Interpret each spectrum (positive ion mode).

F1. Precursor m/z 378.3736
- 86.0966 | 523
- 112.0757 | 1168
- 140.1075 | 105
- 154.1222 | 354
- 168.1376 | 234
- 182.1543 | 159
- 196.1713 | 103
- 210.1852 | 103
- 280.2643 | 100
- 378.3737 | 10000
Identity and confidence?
A weak lead: FA 20:1 amide of piperidine, C25H47NO, [M+H]+. Confidence 0.67. RT = 627 s.
Fragment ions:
86.0966 C5H12N+
112.0757 C6H10NO+
140.1075 C8H14NO+
154.1222 C9H16NO+
168.1376 C10H18NO+
182.1543 C11H20NO+
210.1852 C13H24NO+
280.2643 C18H34NO+ (C7H14 lost)
378.3737 precursor

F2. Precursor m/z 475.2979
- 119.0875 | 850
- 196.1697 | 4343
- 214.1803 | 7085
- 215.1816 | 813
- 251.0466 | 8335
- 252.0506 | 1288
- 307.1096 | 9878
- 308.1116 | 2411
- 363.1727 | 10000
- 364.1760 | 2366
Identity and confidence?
C28H44O4P+; most likely C28H43O4P as [M+H]+. No structure assigned. This scan alone may not settle the call. Confidence 0.84. RT = 629 s.
Fragment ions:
251.0466 C12H12O4P+
307.1096 C16H20O4P+
363.1727 C20H28O4P+
Chance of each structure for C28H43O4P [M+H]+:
bis(2,4-ditert-butylphenyl) hydrogen phosphate, CC(C)(C)c1ccc(OP(=O)(O)Oc2ccc(C(C)(C)C)cc2C(C)(C)C)c(C(C)(C)C)c1: 0.30
bis(2,6-ditert-butylphenyl) hydrogen phosphate, CC(C)(C)c1cccc(C(C)(C)C)c1OP(=O)(O)Oc1c(C(C)(C)C)cccc1C(C)(C)C: 0.06
CC(C)(C)CC(C)(C)c1ccc(OP(=O)(O)Oc2ccc(C(C)(C)CC(C)(C)C)cc2)cc1: 0.03
bis(3,5-ditert-butylphenyl) hydrogen phosphate, CC(C)(C)c1cc(OP(=O)(O)Oc2cc(C(C)(C)C)cc(C(C)(C)C)c2)cc(C(C)(C)C)c1: 0.03
other: 0.58

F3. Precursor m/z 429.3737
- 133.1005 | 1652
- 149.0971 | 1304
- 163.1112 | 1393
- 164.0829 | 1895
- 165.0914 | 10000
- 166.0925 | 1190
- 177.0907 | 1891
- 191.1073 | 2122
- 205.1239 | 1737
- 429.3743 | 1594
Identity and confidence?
C29H49O2+; most likely C29H48O2 as [M+H]+. No structure assigned. Class: Prenol lipids. Confidence 0.72. RT = 631 s.
Fragment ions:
133.1005 C10H13+
163.1112 C11H15O+
164.0829 C10H12O2+•
165.0914 C10H13O2+
177.0907 C11H13O2+
191.1073 C12H15O2+
429.3743 precursor
Chance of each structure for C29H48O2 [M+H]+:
C=C(C)CCCC(C)CCCC(C)CCCC1(C)CCc2c(C)c(O)c(C)c(C)c2O1: 0.30
C=C(C)C(CCC(C)CCCC(C)C)CCC1(C)CCc2c(C)c(O)c(C)c(C)c2O1: 0.03
other: 0.67

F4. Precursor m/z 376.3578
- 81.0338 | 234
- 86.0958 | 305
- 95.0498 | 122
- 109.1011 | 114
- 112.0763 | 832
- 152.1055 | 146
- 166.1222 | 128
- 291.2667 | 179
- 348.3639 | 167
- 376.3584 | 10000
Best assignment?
A weak lead: FA 20:2 amide of piperidine, C25H45NO, [M+H]+. Confidence 0.51. RT = 632 s.
Fragment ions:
81.0338 C5H5O+
86.0958 C5H12N+
95.0498 C6H7O+
109.1011 C8H13+
112.0763 C6H10NO+
166.1222 C10H16NO+
376.3584 precursor

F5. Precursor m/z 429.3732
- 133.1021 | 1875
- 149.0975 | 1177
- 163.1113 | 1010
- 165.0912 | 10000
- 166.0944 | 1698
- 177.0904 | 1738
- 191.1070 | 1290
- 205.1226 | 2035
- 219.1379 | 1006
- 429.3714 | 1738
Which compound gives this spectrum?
C29H49O2+; most likely C29H48O2 as [M+H]+. No structure assigned. Class: Prenol lipids. Confidence 0.72. RT = 633 s.
Fragment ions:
133.1021 C10H13+
163.1113 C11H15O+
165.0912 C10H13O2+
177.0904 C11H13O2+
191.1070 C12H15O2+
205.1226 C13H17O2+
219.1379 C14H19O2+
429.3714 precursor
Chance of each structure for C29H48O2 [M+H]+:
C=C(C)CCCC(C)CCCC(C)CCCC1(C)CCc2c(C)c(O)c(C)c(C)c2O1: 0.30
C=C(C)C(CCC(C)CCCC(C)C)CCC1(C)CCc2c(C)c(O)c(C)c(C)c2O1: 0.03
other: 0.67

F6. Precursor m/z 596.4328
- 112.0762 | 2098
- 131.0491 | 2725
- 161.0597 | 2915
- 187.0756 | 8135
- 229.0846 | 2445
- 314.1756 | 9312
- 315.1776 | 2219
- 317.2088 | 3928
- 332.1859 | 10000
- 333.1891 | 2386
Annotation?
Ion formula probably C37H58NO5+. Confidence 0.70. RT = 633 s.
Fragment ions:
112.0762 C6H10NO+
131.0491 C9H7O+
161.0597 C10H9O2+
187.0756 C12H11O2+
314.1756 C19H24NO3+
332.1859 C19H26NO4+

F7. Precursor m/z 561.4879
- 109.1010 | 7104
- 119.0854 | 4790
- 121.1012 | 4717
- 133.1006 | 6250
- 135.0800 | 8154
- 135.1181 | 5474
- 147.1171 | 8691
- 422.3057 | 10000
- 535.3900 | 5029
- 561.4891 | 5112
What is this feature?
The ion is C36H65O4+. Confidence 0.99. RT = 634 s.
Fragment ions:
109.1010 C8H13+
119.0854 C9H11+
121.1012 C9H13+
133.1006 C10H13+
135.0800 C9H11O+
147.1171 C11H15+
561.4891 precursor

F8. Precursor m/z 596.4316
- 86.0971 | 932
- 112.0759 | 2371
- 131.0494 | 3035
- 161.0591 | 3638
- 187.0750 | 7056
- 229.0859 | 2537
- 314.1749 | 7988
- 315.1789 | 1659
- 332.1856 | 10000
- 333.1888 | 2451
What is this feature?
Ion formula probably C37H58NO5+. Confidence 0.70. RT = 635 s.
Fragment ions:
86.0971 C5H12N+
112.0759 C6H10NO+
131.0494 C9H7O+
161.0591 C10H9O2+
187.0750 C12H11O2+
229.0859 C14H13O3+
314.1749 C19H24NO3+
332.1856 C19H26NO4+

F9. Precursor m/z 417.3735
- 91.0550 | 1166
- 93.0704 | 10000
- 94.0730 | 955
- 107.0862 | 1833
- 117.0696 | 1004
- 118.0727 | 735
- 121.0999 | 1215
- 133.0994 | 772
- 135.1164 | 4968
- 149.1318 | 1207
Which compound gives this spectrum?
Ion formula probably C28H49O2+. Confidence 0.73. RT = 635 s.
Fragment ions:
91.0550 C7H7+
93.0704 C7H9+
107.0862 C8H11+
117.0696 C9H9+
135.1164 C10H15+
149.1318 C11H17+

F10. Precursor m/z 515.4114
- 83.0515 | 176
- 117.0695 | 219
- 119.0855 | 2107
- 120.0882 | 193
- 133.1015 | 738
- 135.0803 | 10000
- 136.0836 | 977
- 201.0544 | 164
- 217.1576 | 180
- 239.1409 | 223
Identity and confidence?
Small ions: 135.0803 C9H11O+, 133.1015 C10H13+, 119.0855 C9H11+. RT = 639 s

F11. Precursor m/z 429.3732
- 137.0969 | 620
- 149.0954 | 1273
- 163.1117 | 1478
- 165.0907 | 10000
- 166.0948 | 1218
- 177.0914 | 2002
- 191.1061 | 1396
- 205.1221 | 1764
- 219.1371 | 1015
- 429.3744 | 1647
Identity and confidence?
C29H49O2+; most likely C29H48O2 as [M+H]+. No structure assigned. Class: Prenol lipids. Confidence 0.73. RT = 640 s.
Fragment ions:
137.0969 C9H13O+
149.0954 C10H13O+
163.1117 C11H15O+
165.0907 C10H13O2+
177.0914 C11H13O2+
191.1061 C12H15O2+
205.1221 C13H17O2+
219.1371 C14H19O2+
429.3744 precursor
Chance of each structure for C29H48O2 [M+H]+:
C=C(C)CCCC(C)CCCC(C)CCCC1(C)CCc2c(C)c(O)c(C)c(C)c2O1: 0.30
C=C(C)C(CCC(C)CCCC(C)C)CCC1(C)CCc2c(C)c(O)c(C)c(C)c2O1: 0.03
other: 0.67

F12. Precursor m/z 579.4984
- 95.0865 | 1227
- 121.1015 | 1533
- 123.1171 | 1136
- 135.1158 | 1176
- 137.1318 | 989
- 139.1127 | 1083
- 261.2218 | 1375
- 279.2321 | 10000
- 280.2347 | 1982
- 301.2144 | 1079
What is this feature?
Ion formula probably C36H67O5+. Confidence 0.68. RT = 642 s.
Fragment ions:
121.1015 C9H13+
123.1171 C9H15+
135.1158 C10H15+
137.1318 C10H17+
261.2218 C18H29O+
279.2321 C18H31O2+

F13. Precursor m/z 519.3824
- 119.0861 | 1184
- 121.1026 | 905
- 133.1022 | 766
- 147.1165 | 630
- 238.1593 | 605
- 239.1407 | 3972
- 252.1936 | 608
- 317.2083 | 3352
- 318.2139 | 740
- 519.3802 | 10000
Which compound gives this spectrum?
Ion formula probably C33H52NaO3+. This ion alone may not settle the call. Confidence 0.74. RT = 644 s.
Fragment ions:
119.0861 C9H11+
147.1165 C11H15+
239.1407 C15H20NaO+
317.2083 C18H30NaO3+

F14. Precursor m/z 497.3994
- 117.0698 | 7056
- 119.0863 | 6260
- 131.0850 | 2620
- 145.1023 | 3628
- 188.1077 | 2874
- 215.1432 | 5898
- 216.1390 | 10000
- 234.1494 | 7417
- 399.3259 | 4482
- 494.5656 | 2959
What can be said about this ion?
Ion formula probably C33H53O3+. This ion alone may not settle the call. RT = 645 s

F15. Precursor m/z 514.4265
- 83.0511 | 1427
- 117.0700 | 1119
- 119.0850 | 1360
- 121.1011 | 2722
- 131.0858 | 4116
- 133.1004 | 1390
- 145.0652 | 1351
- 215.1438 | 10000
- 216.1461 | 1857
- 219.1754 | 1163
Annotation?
C33H56NO3+; most likely C33H52O3 as [M+NH4]+. No structure assigned. Confidence 0.84. RT = 648 s.
Fragment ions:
117.0700 C9H9+
119.0850 C9H11+
121.1011 C9H13+
131.0858 C10H11+
133.1004 C10H13+
145.0652 C10H9O+
215.1438 C15H19O+

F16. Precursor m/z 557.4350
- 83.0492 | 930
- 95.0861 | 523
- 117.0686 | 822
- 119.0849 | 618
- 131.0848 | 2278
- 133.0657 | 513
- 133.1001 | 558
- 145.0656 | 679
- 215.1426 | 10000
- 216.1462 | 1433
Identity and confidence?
Small ions: 119.0849 C9H11+, 95.0861 C7H11+, 83.0492 C5H7O+. RT = 649 s

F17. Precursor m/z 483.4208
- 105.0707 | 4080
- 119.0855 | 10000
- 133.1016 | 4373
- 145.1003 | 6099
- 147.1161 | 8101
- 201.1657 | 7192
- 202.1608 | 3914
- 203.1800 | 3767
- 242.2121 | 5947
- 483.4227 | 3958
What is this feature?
The ion at 242.2121 would be the monomer if this is a proton-bound dimer. Small ions: 133.1016 C10H13+, 119.0855 C9H11+. RT = 650 s

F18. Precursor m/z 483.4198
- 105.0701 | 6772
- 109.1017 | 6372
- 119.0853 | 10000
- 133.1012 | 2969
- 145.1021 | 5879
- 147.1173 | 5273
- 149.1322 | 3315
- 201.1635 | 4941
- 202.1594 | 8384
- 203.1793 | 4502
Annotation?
Ion formula probably C33H55O2+. Confidence 0.71. RT = 651 s.
Fragment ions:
105.0701 C8H9+
109.1017 C8H13+
119.0853 C9H11+
133.1012 C10H13+
145.1021 C11H13+
147.1173 C11H15+
149.1322 C11H17+
201.1635 C15H21+
203.1793 C15H23+

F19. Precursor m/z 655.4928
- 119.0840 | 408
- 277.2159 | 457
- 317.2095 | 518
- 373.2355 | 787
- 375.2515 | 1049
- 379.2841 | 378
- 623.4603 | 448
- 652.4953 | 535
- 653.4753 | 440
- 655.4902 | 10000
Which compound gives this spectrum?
Ion formula probably C39H68NaO6+. RT = 653 s.
Fragment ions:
277.2159 C18H29O2+
317.2095 C18H30NaO3+
373.2355 C21H34NaO4+
379.2841 C23H39O4+
655.4902 precursor

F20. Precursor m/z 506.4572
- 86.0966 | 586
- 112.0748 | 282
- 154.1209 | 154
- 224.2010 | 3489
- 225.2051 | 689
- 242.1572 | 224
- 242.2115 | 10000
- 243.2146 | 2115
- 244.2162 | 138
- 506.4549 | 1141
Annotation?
Ion formula probably C32H60NO3+. Confidence 0.73. RT = 654 s.
Fragment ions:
86.0966 C5H12N+
224.2010 C14H26NO+
242.2115 C14H28NO2+
506.4549 precursor

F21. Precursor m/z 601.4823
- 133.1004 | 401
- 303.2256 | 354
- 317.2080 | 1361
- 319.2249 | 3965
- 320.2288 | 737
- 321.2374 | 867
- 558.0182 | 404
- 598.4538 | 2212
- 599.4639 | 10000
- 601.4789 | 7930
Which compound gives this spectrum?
C36H66NaO5+; most likely C36H66O5 as [M+Na]+. No structure assigned. RT = 654 s

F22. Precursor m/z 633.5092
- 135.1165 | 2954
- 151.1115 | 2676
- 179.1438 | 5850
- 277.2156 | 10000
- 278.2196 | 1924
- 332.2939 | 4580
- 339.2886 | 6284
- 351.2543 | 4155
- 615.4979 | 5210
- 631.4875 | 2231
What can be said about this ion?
Ion formula probably C39H69O6+. RT = 655 s.
Fragment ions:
135.1165 C10H15+
151.1115 C10H15O+
179.1438 C12H19O+
277.2156 C18H29O2+
339.2886 C21H39O3+
615.4979 C39H67O5+ (H2O lost)

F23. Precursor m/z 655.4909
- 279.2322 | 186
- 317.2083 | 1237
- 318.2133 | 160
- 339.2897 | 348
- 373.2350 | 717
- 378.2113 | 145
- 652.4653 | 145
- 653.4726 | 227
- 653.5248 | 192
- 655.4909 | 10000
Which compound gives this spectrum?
Ion formula probably C39H68NaO6+. RT = 655 s.
Fragment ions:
279.2322 C18H31O2+
317.2083 C18H30NaO3+
339.2897 C21H39O3+
373.2350 C21H34NaO4+
655.4909 precursor

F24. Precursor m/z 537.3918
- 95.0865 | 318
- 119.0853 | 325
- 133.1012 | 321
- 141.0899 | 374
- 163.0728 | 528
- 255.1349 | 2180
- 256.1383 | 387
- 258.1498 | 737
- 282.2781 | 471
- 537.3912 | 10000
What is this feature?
C33H54NaO4+; most likely C33H54O4 as [M+Na]+. No structure assigned. Confidence 0.74. RT = 657 s.
Fragment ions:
95.0865 C7H11+
119.0853 C9H11+
133.1012 C10H13+
163.0728 C8H12NaO2+
255.1349 C15H20NaO2+
537.3912 precursor

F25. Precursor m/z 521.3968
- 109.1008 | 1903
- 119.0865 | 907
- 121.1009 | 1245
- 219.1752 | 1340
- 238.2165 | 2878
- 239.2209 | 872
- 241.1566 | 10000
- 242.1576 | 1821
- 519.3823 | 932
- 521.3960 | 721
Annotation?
Small ions: 121.1009 C9H13+, 109.1008 C8H13+. RT = 657 s

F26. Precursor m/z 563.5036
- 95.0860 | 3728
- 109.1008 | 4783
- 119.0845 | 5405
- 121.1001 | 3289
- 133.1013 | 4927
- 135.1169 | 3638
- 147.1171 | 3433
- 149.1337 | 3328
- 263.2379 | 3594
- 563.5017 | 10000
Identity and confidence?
Ion formula probably C36H67O4+. Confidence 0.58. RT = 658 s.
Fragment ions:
95.0860 C7H11+
109.1008 C8H13+
119.0845 C9H11+
121.1001 C9H13+
133.1013 C10H13+
135.1169 C10H15+
147.1171 C11H15+
563.5017 precursor

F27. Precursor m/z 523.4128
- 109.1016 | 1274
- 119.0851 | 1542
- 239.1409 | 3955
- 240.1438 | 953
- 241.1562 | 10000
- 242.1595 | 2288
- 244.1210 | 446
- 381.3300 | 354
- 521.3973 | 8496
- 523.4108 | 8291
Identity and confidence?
C33H56NaO3+; most likely C33H56O3 as [M+Na]+. No structure assigned. Confidence 0.89. RT = 662 s.
Fragment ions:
109.1016 C8H13+
119.0851 C9H11+
239.1409 C15H20NaO+
241.1562 C15H22NaO+
523.4108 precursor

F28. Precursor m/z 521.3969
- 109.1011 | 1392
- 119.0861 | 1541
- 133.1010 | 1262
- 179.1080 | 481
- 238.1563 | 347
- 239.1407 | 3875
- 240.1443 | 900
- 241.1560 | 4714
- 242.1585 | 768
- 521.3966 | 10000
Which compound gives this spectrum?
Ion formula probably C33H54NaO3+. Confidence 0.65. RT = 663 s.
Fragment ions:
109.1011 C8H13+
119.0861 C9H11+
133.1010 C10H13+
239.1407 C15H20NaO+
241.1560 C15H22NaO+
521.3966 precursor

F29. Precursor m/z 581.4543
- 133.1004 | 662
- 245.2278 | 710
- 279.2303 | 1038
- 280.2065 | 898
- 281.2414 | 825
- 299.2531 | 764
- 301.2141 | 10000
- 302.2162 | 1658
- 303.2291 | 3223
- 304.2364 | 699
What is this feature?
Ion formula probably C36H62NaO4+. This ion alone may not settle the call. Confidence 0.81. RT = 664 s.
Fragment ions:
133.1004 C10H13+
279.2303 C16H32NaO2+
301.2141 C18H30NaO2+
303.2291 C18H32NaO2+

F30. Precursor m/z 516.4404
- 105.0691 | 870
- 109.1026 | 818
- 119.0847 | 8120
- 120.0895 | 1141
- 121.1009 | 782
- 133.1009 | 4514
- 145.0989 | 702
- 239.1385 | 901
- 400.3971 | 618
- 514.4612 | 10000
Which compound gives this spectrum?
Small ions: 133.1009 C10H13+, 121.1009 C9H13+. RT = 667 s

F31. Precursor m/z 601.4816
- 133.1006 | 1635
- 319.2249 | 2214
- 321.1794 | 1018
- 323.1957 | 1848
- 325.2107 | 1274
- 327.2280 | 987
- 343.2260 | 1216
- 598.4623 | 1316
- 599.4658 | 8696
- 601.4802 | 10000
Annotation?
Small ions: 133.1006 C10H13+. RT = 667 s

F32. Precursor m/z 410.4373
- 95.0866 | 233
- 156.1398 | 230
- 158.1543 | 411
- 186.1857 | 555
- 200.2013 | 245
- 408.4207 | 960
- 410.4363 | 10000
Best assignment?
Ion formula probably C27H56NO+. This scan alone may not settle the call. RT = 668 s

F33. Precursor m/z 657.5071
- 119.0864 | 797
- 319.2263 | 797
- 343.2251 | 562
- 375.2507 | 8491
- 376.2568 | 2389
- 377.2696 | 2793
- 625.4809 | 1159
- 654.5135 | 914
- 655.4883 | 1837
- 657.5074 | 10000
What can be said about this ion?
Ion formula probably C39H70NaO6+. Confidence 0.74. RT = 670 s.
Fragment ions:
119.0864 C9H11+
319.2263 C20H31O3+
343.2251 C20H32NaO3+
375.2507 C21H36NaO4+
377.2696 C23H37O4+
625.4809 C38H66NaO5+ (CH4O lost)
657.5074 precursor

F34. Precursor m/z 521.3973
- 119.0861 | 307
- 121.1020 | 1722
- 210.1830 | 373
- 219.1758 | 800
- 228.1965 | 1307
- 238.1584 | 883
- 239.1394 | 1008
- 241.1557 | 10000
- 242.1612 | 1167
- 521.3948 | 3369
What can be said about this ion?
Ion formula probably C33H54NaO3+. Confidence 0.55. RT = 672 s.
Fragment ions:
121.1020 C9H13+
241.1557 C15H22NaO+
521.3948 precursor

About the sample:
Source given for the study: food metagenome
Acquired on: maXis
Run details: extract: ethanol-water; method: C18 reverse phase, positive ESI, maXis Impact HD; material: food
Study: GFOP - Food - Plate1-26;28
